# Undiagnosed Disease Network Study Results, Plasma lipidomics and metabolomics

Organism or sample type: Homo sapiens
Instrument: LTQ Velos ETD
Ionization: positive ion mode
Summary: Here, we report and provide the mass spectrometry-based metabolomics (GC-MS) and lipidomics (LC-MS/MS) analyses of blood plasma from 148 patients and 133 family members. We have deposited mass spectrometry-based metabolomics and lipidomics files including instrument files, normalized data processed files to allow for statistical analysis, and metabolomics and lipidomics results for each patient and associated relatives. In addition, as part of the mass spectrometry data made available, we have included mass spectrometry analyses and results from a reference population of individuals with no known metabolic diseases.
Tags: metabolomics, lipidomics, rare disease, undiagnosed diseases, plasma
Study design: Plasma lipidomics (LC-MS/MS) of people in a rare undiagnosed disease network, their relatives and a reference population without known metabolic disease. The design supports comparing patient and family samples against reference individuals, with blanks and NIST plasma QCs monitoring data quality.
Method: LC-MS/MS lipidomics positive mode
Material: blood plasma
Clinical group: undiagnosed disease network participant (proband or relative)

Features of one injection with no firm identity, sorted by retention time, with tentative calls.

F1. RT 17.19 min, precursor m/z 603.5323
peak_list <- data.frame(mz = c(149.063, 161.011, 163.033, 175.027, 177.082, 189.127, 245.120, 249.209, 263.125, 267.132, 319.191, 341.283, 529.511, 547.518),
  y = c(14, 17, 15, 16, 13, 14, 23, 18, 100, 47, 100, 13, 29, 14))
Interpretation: Tentative composition C39H71O4+.

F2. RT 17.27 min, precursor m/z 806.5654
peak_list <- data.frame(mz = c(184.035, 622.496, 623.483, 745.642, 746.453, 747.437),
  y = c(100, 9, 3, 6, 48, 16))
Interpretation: Tentative composition C46H81NO8P+. A better scan would help confirm this.

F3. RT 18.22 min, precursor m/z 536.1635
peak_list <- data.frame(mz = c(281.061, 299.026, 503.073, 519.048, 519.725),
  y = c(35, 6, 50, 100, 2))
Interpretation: Reads as siloxane background ion. A better scan would help confirm this. (p = 0.93)

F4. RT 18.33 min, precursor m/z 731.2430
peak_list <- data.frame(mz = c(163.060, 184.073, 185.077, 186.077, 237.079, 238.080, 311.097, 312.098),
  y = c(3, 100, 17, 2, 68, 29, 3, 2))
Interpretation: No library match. Candidate ion formulas, none certain: C26H43N4O20+ (score 0.14, explains 93%).

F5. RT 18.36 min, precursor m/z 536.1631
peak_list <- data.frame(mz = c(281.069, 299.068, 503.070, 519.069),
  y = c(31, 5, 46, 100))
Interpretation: Reads as siloxane background ion. A better scan would help confirm this. (p = 0.93)

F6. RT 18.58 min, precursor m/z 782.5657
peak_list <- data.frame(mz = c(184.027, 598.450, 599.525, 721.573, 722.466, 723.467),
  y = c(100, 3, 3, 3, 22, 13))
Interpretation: Tentative composition C44H81NO8P+.

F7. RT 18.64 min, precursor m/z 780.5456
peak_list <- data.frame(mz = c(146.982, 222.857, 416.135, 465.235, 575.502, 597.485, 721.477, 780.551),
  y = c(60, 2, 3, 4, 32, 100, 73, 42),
  assignment = c("C2H5NaO4P+", NA, NA, NA, NA, NA, "C39H71NaO8P+", "precursor"))
Interpretation: C42H80NNaO8P+; most likely C42H80NO8P as [M+Na]+. No structure assigned. Likely class: Glycerophospholipids. (p = 0.83)

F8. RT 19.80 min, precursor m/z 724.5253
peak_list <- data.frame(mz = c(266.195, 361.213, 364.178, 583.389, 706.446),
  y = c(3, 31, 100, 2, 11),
  assignment = c(NA, "C18H34O5P+", "C20H29O4P+•", NA, NA))
Interpretation: Tentatively the lipid PE 36:3 (C41H76NO8P, [M+H-H2O]+). (p = 0.69)

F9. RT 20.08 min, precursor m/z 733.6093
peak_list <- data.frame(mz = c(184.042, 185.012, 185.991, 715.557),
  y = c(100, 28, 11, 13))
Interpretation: Tentative composition C41H84N2O6P+. The selected precursor is its M+2 isotope peak.

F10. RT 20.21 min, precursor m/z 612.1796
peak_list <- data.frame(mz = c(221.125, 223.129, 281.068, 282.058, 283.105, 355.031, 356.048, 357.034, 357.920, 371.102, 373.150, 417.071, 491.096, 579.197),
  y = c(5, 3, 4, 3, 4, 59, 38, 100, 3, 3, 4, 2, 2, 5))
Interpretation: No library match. Candidate ion formulas, none certain: C29H30N3O12+ (score 0.31, explains 93%).

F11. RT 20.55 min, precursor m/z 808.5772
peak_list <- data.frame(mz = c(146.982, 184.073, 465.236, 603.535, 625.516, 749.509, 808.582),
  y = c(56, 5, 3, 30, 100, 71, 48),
  assignment = c("C2H5NaO4P+", NA, NA, "C39H71O4+", NA, "C41H75NaO8P+", "precursor"))
Interpretation: Tentative composition C44H84NNaO8P+. Likely class: Glycerophospholipids. (p = 0.64)

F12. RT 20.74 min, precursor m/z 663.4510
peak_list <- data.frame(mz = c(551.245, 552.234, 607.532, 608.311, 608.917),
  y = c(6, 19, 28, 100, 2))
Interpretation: Ion formula C42H64O4P+; adduct and structure open. A better scan would help confirm this. Some main peaks are unassigned, so the spectrum may be mixed.

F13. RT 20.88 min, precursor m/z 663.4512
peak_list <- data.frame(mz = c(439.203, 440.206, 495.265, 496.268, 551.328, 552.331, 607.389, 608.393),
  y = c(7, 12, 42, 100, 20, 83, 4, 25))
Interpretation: [M+H]+ of C42H63O4P, probably Tris(2,4-di-tert-butylphenyl)phosphate, CC(C)(C)c1ccc(OP(=O)(Oc2ccc(C(C)(C)C)cc2C(C)(C)C)Oc2ccc(C(C)(C)C)cc2C(C)(C)C)c(C(C)(C)C)c1. Some main peaks are unassigned, so the spectrum may be mixed.

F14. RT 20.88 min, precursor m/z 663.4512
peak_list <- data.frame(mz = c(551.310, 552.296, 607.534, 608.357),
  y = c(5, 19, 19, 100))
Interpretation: Ion formula C42H64O4P+; adduct and structure open. A better scan would help confirm this. Some main peaks are unassigned, so the spectrum may be mixed.

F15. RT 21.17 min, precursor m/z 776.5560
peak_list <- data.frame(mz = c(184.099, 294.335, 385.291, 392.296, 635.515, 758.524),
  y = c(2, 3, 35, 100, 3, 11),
  assignment = c(NA, NA, NA, "C27H38NO+", NA, "C45H75O7P+•"))
Interpretation: Ion formula C45H79NO7P+; adduct and structure open. Likely class: Glycerophospholipids. A better scan would help confirm this. (p = 0.98)

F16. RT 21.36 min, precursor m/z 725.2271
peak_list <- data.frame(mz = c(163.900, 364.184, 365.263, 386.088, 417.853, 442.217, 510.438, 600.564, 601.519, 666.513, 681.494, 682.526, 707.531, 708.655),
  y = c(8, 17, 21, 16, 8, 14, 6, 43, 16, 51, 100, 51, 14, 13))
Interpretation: Tentative composition C33H41O18+. A better scan would help confirm this. Some main peaks are unassigned, so the spectrum may be mixed.

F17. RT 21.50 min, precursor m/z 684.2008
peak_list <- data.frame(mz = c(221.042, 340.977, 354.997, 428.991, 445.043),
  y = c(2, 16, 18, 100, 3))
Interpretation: Reads as siloxane background ion. A better scan would help confirm this. (p = 0.93)

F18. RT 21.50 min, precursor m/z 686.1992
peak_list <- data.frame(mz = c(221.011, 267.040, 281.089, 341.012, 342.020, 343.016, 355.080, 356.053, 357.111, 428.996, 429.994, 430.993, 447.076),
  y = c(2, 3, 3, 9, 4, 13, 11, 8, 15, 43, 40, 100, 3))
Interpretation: Reads as siloxane background ion. A better scan would help confirm this. (p = 0.93)

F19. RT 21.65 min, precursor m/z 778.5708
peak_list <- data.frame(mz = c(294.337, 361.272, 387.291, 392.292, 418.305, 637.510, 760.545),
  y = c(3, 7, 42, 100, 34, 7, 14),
  assignment = c(NA, "C23H37O3+", NA, "C20H43NO4P+", NA, NA, NA))
Interpretation: Tentative composition C45H81NO7P+. A better scan would help confirm this. (p = 0.75)

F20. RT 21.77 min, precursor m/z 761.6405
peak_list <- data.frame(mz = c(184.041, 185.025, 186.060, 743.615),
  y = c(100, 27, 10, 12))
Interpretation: Tentative composition C43H88N2O6P+. The selected precursor is its M+2 isotope peak.

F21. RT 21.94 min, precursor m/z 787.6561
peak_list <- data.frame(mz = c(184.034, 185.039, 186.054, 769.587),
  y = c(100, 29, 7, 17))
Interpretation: Tentative composition C45H90N2O6P+. The selected precursor is its M+2 isotope peak.

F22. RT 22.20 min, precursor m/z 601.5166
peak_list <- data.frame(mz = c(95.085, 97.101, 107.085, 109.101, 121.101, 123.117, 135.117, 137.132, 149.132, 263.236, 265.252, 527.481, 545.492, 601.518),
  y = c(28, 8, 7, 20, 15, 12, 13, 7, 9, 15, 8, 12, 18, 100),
  assignment = c("C7H11+", "C7H13+", "C8H11+", "C8H13+", "C9H13+", "C9H15+", "C10H15+", "C10H17+", "C11H17+", "C18H31O+", "C18H33O+", "C36H63O2+", "C36H65O3+", "precursor"))
Interpretation: Tentative composition C39H69O4+. (p = 0.85)

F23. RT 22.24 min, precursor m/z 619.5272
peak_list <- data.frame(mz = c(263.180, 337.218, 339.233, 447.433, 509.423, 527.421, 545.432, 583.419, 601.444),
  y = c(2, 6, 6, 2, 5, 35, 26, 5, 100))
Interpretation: Ion formula C39H71O5+; adduct and structure open. A better scan would help confirm this. Some main peaks are unassigned, so the spectrum may be mixed.

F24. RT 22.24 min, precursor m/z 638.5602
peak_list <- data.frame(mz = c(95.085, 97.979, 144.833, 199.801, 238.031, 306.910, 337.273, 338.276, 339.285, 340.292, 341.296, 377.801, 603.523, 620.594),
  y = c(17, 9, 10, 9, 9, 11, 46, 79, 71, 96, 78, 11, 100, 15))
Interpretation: Tentative composition C39H74NO5+. The selected precursor is its M+2 isotope peak.

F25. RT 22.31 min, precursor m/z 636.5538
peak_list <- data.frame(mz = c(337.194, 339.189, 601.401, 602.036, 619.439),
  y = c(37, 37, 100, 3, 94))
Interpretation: Ion formula C39H74NO5+; adduct and structure open. A better scan would help confirm this. Some main peaks are unassigned, so the spectrum may be mixed.

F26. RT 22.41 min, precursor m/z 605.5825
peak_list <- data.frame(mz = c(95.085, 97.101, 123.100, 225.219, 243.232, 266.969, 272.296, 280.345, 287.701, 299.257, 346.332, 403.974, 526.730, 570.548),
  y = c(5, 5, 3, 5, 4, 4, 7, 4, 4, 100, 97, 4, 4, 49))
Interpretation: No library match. No confident formula. Mass differences fit H2O + NH3 to 570.548. By mass alone: 95.085 C7H11+.

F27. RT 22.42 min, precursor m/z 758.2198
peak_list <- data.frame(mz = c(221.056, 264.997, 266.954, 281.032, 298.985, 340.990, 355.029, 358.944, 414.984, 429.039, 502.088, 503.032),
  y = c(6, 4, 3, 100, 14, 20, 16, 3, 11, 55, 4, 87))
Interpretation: Reads as siloxane background ion. A better scan would help confirm this. (p = 0.93)

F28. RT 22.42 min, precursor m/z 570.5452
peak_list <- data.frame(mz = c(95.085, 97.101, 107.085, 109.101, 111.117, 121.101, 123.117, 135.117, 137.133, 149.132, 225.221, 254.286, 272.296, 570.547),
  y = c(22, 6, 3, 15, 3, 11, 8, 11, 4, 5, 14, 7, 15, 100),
  assignment = c("C7H11+", "C7H13+", "C8H11+", "C8H13+", "C8H15+", "C9H13+", "C9H15+", "C10H15+", "C10H17+", "C11H17+", "C15H29O+", NA, NA, "precursor"))
Interpretation: Tentative composition C35H72NO4+. A better scan would help confirm this. (p = 0.53)

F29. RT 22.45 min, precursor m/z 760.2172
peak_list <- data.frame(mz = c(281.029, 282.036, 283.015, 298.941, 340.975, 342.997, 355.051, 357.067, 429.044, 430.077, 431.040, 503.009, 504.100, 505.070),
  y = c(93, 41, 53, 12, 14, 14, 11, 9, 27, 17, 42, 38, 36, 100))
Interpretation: Reads as siloxane background ion. A better scan would help confirm this. (p = 0.93)
